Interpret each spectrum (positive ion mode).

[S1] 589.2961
(173.095,8.45) C12H13O+;(223.147,12.77) C17H19+;(235.147,18.79) C18H19+;(247.148,8.96) C19H19+;(251.142,22.11) C18H19O+;
(263.142,41.82) C19H19O+;(264.147,10.27);(265.158,42.36) C19H21O+;(266.160,9.39);(275.139,11.64);
(281.151,12.40) C19H21O2+;(283.170,11.36) C19H23O2+;(293.152,100.00) C20H21O2+;(294.155,19.32);(311.164,28.05) C20H23O3+;
(353.175,24.58) C22H25O4+;(381.205,19.09) C24H29O4+;(441.227,9.39) C26H33O6+
Call: Ion C32H45O10+, likely [M+H]+ of C32H44O10; structure open. Confidence 0.85. Retention 8.5 min.

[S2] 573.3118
(83.049,7.99) C5H7O+;(105.034,8.39) C7H5O+;(225.126,7.37);(249.161,7.06);(253.128,6.14) C10H21O7+;
(267.173,19.37);(277.159,24.12) C20H21O+;(285.181,7.31);(295.168,100.00) C20H23O2+;(296.172,10.61);
(313.176,35.50);(327.196,8.62) C21H27O3+;(337.178,12.29);(355.191,20.90) C22H27O4+;(377.207,6.57);
(453.231,9.61) C27H33O6+;(455.244,16.64) C27H35O6+;(573.314,36.16) C31H45N2O8+ precursor
Call: Tentative composition C31H45N2O8+. Another ion of the same compound would help confirm this. Confidence 0.67. Retention 8.5 min.

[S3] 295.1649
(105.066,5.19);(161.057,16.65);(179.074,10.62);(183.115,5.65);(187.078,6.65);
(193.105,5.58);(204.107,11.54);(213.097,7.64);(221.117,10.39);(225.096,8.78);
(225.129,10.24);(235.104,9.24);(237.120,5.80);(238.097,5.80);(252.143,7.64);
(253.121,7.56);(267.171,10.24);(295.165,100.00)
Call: Ion formula C18H24NaO2+; adduct and structure open. May be an in-source fragment. Retention 8.5 min.

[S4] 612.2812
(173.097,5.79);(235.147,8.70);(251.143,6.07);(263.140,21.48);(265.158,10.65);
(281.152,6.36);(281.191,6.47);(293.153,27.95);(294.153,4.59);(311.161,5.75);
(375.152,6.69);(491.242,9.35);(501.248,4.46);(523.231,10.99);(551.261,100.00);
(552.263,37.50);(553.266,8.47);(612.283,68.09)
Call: Tentative composition C32H44NaO10+. The selected precursor is its M+1 isotope peak. Confidence 0.73. Retention 8.6 min.

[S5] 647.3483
(173.094,15.09) C12H13O+;(175.110,23.38) C12H15O+;(187.067,11.61);(253.148,16.14);(263.140,48.27);
(265.154,27.91) C14H21N2O3+;(280.173,14.33) C12H26NO6+;(293.152,100.00);(294.169,12.52) C16H24NO4+;(298.192,15.38);
(311.176,13.57);(313.176,12.82);(353.164,30.62) C24H21N2O+;(354.179,21.26);(381.203,37.70);
(441.218,26.54) C21H33N2O8+;(529.294,17.04);(586.237,20.06)
Call: Tentative composition C34H51N2O10+. Another ion of the same compound would help confirm this. Confidence 0.75. Retention 8.6 min.

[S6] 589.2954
(173.095,13.76) C12H13O+;(221.132,12.19) C17H17+;(223.146,16.72) C17H19+;(235.147,20.40) C18H19+;(247.146,13.56) C19H19+;
(251.142,24.26) C18H19O+;(263.142,52.73) C19H19O+;(264.145,10.39);(265.157,47.31) C19H21O+;(266.160,10.00);
(275.141,12.95) C20H19O+;(281.152,12.71) C19H21O2+;(283.168,18.16) C19H23O2+;(293.153,100.00) C20H21O2+;(294.156,20.76);
(311.162,31.64) C20H23O3+;(353.174,20.96) C22H25O4+;(381.204,26.49) C24H29O4+
Call: Ion C32H45O10+, likely [M+H]+ of C32H44O10; structure open. Confidence 0.85. Retention 8.6 min.

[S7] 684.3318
(124.039,81.74) C6H6NO2+;(173.131,7.33) C13H17+;(223.147,11.57) C17H19+;(251.177,22.55) C19H23+;(269.188,13.82) C19H25O+;
(279.172,100.00) C20H23O+;(280.176,16.41);(297.184,51.42) C20H25O2+;(298.185,12.82);(339.191,9.31) C22H27O3+;
(353.208,9.78) C23H29O3+;(402.207,16.25);(410.228,7.50);(413.232,23.28) C25H33O5+;(420.219,18.47);
(536.262,22.05) C31H38NO7+;(554.275,11.28) C31H40NO8+;(684.335,42.65) C37H50NO11+ precursor
Call: Ion C37H50NO11+, likely [M+H]+ of C37H49NO11; structure open. Confidence 0.85. Retention 8.6 min.

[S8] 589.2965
(173.095,12.12) C12H13O+;(221.132,12.00) C17H17+;(223.147,13.95) C17H19+;(235.147,20.59) C18H19+;(247.147,13.48) C19H19+;
(251.142,23.85) C18H19O+;(263.142,47.24) C19H19O+;(264.145,10.36);(265.158,41.72) C19H21O+;(275.142,13.76) C20H19O+;
(281.152,12.51) C19H21O2+;(283.168,17.27) C19H23O2+;(293.153,100.00) C20H21O2+;(294.156,20.84);(311.163,31.37) C20H23O3+;
(353.174,19.09) C22H25O4+;(381.205,25.63) C24H29O4+;(441.226,8.97) C26H33O6+
Call: Ion C32H45O10+, likely [M+H]+ of C32H44O10; structure open. Confidence 0.85. Retention 8.6 min.

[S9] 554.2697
(105.034,10.15) C7H5O+;(211.111,4.84) C15H15O+;(225.126,6.26) C16H17O+;(237.128,7.20) C17H17O+;(239.105,5.69) C16H15O2+;
(249.163,6.81) C19H21+;(253.120,5.76) C17H17O2+;(267.172,24.32) C19H23O+;(277.157,23.30) C20H21O+;(295.168,100.00) C20H23O2+;
(296.171,19.81);(313.178,24.98) C20H25O3+;(314.183,5.62);(327.195,4.97) C21H27O3+;(337.178,14.86) C22H25O3+;
(355.188,17.65) C22H27O4+;(356.193,4.60);(417.205,4.89) C27H29O4+
Call: Ion C31H40NO8+, likely [M+NH4]+ of C31H36O8; structure open. Likely class: Prenol lipids. Confidence 0.82. Retention 8.7 min.

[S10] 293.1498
(131.084,15.78) C10H11+;(219.114,100.00) C17H15+;(220.121,20.35);(221.128,18.86);(223.150,20.86) C17H19+;
(233.132,14.11) C18H17+;(235.148,12.17) C18H19+;(237.124,17.75);(247.146,24.94) C19H19+;(248.123,10.80);
(250.137,17.15);(251.141,27.32) C18H19O+;(252.146,11.00);(263.142,72.12) C19H19O+;(264.146,10.94);
(265.158,27.93) C19H21O+;(275.142,45.00) C20H19O+;(293.151,83.50) C20H21O2+ precursor
Call: Tentative composition C20H21O2+. This scan alone may not settle the call. Confidence 0.89. Retention 8.7 min.

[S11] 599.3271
(105.032,27.86) C7H5O+;(133.099,22.83) C10H13+;(193.156,26.49) C8H21N2O3+;(197.134,19.18) C15H17+;(199.147,28.08) C15H19+;
(225.170,22.61);(239.139,26.93) C12H19N2O3+;(253.192,58.45);(263.175,25.34) C15H23N2O2+;(271.208,52.29) C19H27O+;
(281.190,37.21) C20H25O+;(295.164,28.54) C15H23N2O4+;(299.200,100.00) C20H27O2+;(300.206,24.21);(313.178,25.12);
(331.190,73.29) C20H27O4+;(463.270,26.71);(523.268,40.87) C31H39O7+
Call: Tentative composition C33H47N2O8+. Another ion of the same compound would help confirm this. Confidence 0.58. Retention 8.7 min.

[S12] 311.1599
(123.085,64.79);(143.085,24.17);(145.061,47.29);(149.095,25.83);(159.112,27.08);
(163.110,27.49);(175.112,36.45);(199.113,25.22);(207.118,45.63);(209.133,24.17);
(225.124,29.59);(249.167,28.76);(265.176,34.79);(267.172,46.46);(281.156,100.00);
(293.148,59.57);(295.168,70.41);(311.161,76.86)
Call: Precursor loses H2O to 293.148, CO2 to 267.172. Retention 8.7 min.

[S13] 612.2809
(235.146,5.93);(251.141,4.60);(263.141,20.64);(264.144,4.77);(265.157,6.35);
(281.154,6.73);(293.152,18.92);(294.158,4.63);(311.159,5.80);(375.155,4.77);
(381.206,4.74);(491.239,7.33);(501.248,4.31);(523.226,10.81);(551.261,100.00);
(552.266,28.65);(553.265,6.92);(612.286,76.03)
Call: Ion C32H44NaO10+, likely [M+Na]+ of C32H44O10; structure open. The selected precursor is its M+1 isotope peak. Confidence 0.79. Retention 8.7 min.

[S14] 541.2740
(105.033,30.62) C7H5O+;(161.132,9.89) C12H17+;(175.146,13.67) C13H19+;(193.160,15.47) C13H21O+;(219.137,13.35) C14H19O2+;
(225.163,13.61) C17H21+;(241.157,11.40) C17H21O+;(253.192,24.18) C19H25+;(271.204,43.97) C19H27O+;(281.188,49.95) C20H25O+;
(295.166,11.91) C20H23O2+;(299.199,100.00) C20H27O2+;(300.203,30.83);(317.208,20.80) C20H29O3+;(393.241,30.88) C26H33O3+;
(394.247,10.43);(421.237,17.46) C27H33O4+;(481.261,11.67) C29H37O6+
Call: Ion C31H41O8+, likely [M+H]+ of C31H40O8; structure open. Confidence 0.84. Retention 8.7 min.

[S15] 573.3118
(83.048,10.10) C5H7O+;(159.087,14.34);(161.058,20.61) C10H9O2+;(161.096,11.21) C11H13O+;(175.077,12.43) C11H11O2+;
(209.092,11.41) C10H13N2O3+;(228.205,11.41);(237.130,12.62) C17H17O+;(265.156,15.25);(277.155,24.85) C15H21N2O3+;
(293.152,34.25);(294.155,13.84);(295.167,100.00);(296.168,29.81);(311.160,41.02);
(313.182,36.25);(337.180,17.27) C22H25O3+;(355.195,16.16)
Call: Tentative composition C31H45N2O8+. Another ion of the same compound would help confirm this. Confidence 0.76. Retention 8.8 min.

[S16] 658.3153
(88.076,13.92);(105.034,17.11) C7H5O+;(134.060,8.29);(223.148,6.64) C17H19+;(251.178,24.12) C19H23+;
(269.186,16.26) C19H25O+;(279.172,100.00) C20H23O+;(280.176,17.50);(297.184,63.28) C20H25O2+;(298.188,9.29);
(311.199,11.02) C21H27O2+;(315.192,6.75) C20H27O3+;(339.194,28.27) C22H27O3+;(340.201,6.99);(357.202,16.50) C22H29O4+;
(399.214,34.91) C24H31O5+;(400.217,13.82);(521.251,11.76) C31H37O7+
Call: Tentative composition C35H48NO11+. This scan alone may not settle the call. Confidence 0.68. Retention 8.8 min.

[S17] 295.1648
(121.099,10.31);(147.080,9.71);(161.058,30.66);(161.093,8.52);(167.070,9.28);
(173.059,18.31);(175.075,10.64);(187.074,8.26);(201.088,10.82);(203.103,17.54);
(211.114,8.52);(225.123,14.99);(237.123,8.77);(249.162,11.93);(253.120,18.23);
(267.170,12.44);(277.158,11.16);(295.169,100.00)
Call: Precursor loses CO to 267.170. Candidate ion formulas, none certain: C15H23N2O4+ (score 0.79, explains 72%). The first would be C15H22N2O4 as [M+H]+. If C15H23N2O4+: fragments: 267.170 C14H23N2O3+, 253.120 C12H17N2O4+, 249.162 C14H21N2O2+, 237.123 C12H17N2O3+, 225.123 C11H17N2O3+, 203.103 C8H15N2O4+, 187.074 C12H11O2+, 175.075 C11H11O2+, 167.070 C9H11O3+, 161.093 C6H13N2O3+, 161.058 C10H9O2+, 147.080 C10H11O+. Retention 8.8 min.

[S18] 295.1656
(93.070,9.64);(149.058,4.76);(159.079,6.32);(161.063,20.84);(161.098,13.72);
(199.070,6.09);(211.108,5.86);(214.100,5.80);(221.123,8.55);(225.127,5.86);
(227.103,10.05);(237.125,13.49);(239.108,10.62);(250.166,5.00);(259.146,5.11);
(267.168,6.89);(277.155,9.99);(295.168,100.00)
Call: Tentative composition C20H23O2+. This scan alone may not settle the call. Retention 8.8 min.

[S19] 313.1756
(121.063,3.03) C8H9O+;(123.046,2.49) C7H7O2+;(123.081,3.45) C8H11O+;(145.101,2.41) C11H13+;(171.088,2.38);
(171.120,4.40);(197.135,2.41);(199.113,2.56) C14H15O+;(207.114,2.81);(211.110,3.10) C15H15O+;
(217.085,2.64) C13H13O3+;(217.121,2.78) C14H17O2+;(253.123,3.82) C17H17O2+;(267.173,5.55) C19H23O+;(277.161,2.82) C20H21O+;
(295.168,13.64) C20H23O2+;(296.174,2.71);(313.178,100.00) C20H25O3+ precursor
Call: Tentative composition C20H25O3+. This scan alone may not settle the call. Confidence 0.80. Retention 8.8 min.

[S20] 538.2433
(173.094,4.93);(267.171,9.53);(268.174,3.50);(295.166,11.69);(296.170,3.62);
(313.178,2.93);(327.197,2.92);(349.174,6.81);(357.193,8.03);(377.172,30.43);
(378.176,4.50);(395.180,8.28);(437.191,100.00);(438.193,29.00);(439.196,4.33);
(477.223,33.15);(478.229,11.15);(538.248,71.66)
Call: Candidate ion formulas, none certain: C30H36NO8+ (score 0.27, explains 97%). Retention 8.8 min.

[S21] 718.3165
(105.033,7.50) C7H5O+;(124.038,55.42) C6H6NO2+;(223.147,9.65) C17H19+;(251.176,20.48) C19H23+;(269.190,12.89) C19H25O+;
(279.173,100.00) C20H23O+;(280.177,17.43);(297.183,48.63) C20H25O2+;(298.185,9.50);(339.196,14.77) C22H27O3+;
(353.209,14.06) C23H29O3+;(402.204,15.76) C26H28NO3+;(413.232,19.98) C25H33O5+;(420.218,15.72);(536.259,18.57);
(537.266,8.36);(554.270,9.69);(718.324,39.65) C40H48NO11+ precursor
Call: Ion C40H48NO11+, likely [M+H]+ of C40H47NO11; structure open. This scan alone may not settle the call. Confidence 0.76. Retention 8.9 min.

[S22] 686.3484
(105.033,74.07) C7H5O+;(223.146,18.60) C17H19+;(251.175,16.86);(257.093,16.78) C19H13O+;(269.190,33.98) C19H25O+;
(279.173,80.57) C20H23O+;(280.176,19.30);(297.185,70.56) C20H25O2+;(298.188,29.08);(339.196,24.80) C22H27O3+;
(357.203,35.08) C22H29O4+;(357.242,23.22) C23H33O3+;(367.225,12.79) C24H31O3+;(445.252,15.16);(487.269,19.38) C28H39O7+;
(609.308,100.00) C35H45O9+;(610.307,45.70) C34H44NO9+;(686.348,23.14) C37H52NO11+ precursor
Call: Tentative composition C37H52NO11+. This scan alone may not settle the call. Confidence 0.71. Retention 8.9 min.

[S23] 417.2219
(133.102,28.54) C10H13+;(147.081,17.55) C10H11O+;(147.115,19.35) C11H15+;(149.095,18.21) C10H13O+;(157.099,20.46) C12H13+;
(159.114,28.03);(161.094,26.15);(167.106,15.93) C10H15O2+;(175.109,20.32);(211.146,21.84) C16H19+;
(237.162,31.25) C18H21+;(251.179,21.02) C19H23+;(269.184,34.25);(279.173,46.09) C20H23O+;(297.182,70.21) C20H25O2+;
(357.206,19.24) C22H29O4+;(389.232,18.15) C23H33O5+;(417.225,100.00) C24H33O6+ precursor
Call: Ion formula C24H33O6+; adduct and structure open. This scan alone may not settle the call. Confidence 0.97. Retention 9.0 min.

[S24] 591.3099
(133.100,23.49) C10H13+;(195.116,16.26) C15H15+;(211.111,13.15) C15H15O+;(225.125,8.81) C16H17O+;(237.166,23.34) C18H21+;
(249.160,11.07);(253.156,39.18) C18H21O+;(265.156,15.05) C19H21O+;(267.174,41.87) C19H23O+;(277.156,8.53) C20H21O+;
(285.183,9.29) C19H25O2+;(295.168,100.00) C20H23O2+;(296.171,18.16);(311.161,10.48) C20H23O3+;(313.177,22.57) C20H25O3+;
(327.194,8.82) C21H27O3+;(355.189,14.64) C22H27O4+;(383.219,9.68) C24H31O4+
Call: Ion C32H47O10+, likely [M+H]+ of C32H46O10; structure open. Confidence 0.88. Retention 9.1 min.

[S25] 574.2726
(105.033,27.95) C7H5O+;(107.085,7.17) C8H11+;(173.096,13.79) C12H13O+;(191.106,14.16) C12H15O2+;(225.126,8.04) C16H17O+;
(227.143,8.31) C16H19O+;(249.160,15.70);(253.123,8.62) C17H17O2+;(253.158,7.50) C18H21O+;(255.137,8.45) C17H19O2+;
(267.173,31.79) C19H23O+;(277.158,18.99) C20H21O+;(285.184,11.08) C19H25O2+;(295.168,100.00) C20H23O2+;(296.172,19.32);
(313.178,91.80) C20H25O3+;(314.182,17.86);(417.203,25.49) C27H29O4+
Call: [M+NH4]+ of C34H36O7; a weak lead is Ingenol 3,20-dibenzoate, CC1=CC23C(=O)C(C=C(COC(=O)c4ccccc4)C(O)C2(O)C1OC(=O)c1ccccc1)C1C(CC3C)C1(C)C or something close to it. Likely class: Prenol lipids. Confidence 0.50. Retention 9.1 min.
Ranked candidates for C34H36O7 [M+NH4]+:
0.11 Ingenol 3,20-dibenzoate, CC1=CC23C(=O)C(C=C(COC(=O)c4ccccc4)C(O)C2(O)C1OC(=O)c1ccccc1)C1C(CC3C)C1(C)C
0.89 none of these

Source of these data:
Acquired on: Maxis II q-TOF
Study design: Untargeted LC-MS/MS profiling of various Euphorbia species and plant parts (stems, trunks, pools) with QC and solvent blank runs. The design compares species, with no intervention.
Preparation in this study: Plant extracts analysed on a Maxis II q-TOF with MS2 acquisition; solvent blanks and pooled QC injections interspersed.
Run type: pooled QC
Title: Various plant parts
